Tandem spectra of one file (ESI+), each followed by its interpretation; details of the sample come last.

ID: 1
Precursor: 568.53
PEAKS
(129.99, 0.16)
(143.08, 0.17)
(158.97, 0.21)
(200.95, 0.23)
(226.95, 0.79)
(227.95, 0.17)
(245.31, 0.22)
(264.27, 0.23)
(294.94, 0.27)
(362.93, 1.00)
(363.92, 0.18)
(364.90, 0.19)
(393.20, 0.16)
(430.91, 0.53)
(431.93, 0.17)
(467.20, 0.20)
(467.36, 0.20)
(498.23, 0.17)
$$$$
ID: Best ion formula, uncertain: C35H70NO4+. This ion alone may not settle the call. Retention time: 12.2 min.

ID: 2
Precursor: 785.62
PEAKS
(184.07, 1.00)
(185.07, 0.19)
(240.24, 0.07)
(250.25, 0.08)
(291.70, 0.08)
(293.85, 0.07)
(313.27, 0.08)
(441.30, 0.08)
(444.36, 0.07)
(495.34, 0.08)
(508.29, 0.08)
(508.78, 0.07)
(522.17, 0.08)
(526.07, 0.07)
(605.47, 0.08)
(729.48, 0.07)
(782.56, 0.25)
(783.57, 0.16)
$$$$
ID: Probably PC O-36:4, C44H82NO7P, as [M+NH4]+. Confidence 0.75. Retention time: 8.9 min.

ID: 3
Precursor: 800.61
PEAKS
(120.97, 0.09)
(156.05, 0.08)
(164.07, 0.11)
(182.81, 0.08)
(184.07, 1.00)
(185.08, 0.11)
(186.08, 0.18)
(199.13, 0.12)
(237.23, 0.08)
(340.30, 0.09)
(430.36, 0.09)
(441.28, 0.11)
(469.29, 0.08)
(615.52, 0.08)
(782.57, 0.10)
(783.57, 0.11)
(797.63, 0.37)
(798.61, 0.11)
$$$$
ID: Ion C45H87NO8P+, likely [M+H]+ of C45H86NO8P; structure open. Class: Glycerophospholipids. Confidence 0.75. Retention time: 10.0 min.

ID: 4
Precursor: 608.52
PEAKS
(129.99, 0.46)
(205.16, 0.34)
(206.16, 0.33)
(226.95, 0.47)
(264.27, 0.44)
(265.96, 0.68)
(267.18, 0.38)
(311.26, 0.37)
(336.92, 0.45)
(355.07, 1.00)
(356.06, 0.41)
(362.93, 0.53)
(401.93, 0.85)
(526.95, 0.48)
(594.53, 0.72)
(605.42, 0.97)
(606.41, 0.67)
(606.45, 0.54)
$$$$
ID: Best ion formula, uncertain: C35H71NNaO5+. This ion alone may not settle the call. Retention time: 12.1 min.

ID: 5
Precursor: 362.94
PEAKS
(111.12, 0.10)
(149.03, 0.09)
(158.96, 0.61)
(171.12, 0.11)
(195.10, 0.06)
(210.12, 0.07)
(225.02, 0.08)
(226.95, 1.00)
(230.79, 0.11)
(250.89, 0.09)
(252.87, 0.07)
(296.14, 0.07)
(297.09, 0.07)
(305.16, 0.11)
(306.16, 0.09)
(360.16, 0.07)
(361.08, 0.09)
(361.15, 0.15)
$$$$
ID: Reads as inorganic or metal-containing ion. Confidence 0.80. Retention time: 11.1 min.

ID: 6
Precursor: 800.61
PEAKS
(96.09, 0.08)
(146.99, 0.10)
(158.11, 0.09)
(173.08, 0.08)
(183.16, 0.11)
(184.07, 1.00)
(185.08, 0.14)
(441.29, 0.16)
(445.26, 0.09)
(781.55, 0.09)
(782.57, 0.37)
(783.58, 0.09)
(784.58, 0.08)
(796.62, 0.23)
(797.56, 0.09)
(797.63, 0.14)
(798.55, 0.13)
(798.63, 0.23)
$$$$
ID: Ion C45H87NO8P+, likely [M+H]+ of C45H86NO8P; structure open. Retention time: 10.0 min.

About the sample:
Species named by the depositors: Homo sapiens
Instrument: maXis
Preparation in this study: Samples extracted with ethyl acetate or methanol; analysed by LC-MS/MS on a maXis qTOF instrument.
This injection: clinical group: cystic fibrosis; extract: ethyl acetate
Dataset: Lung cysticFibrosis tandemMS
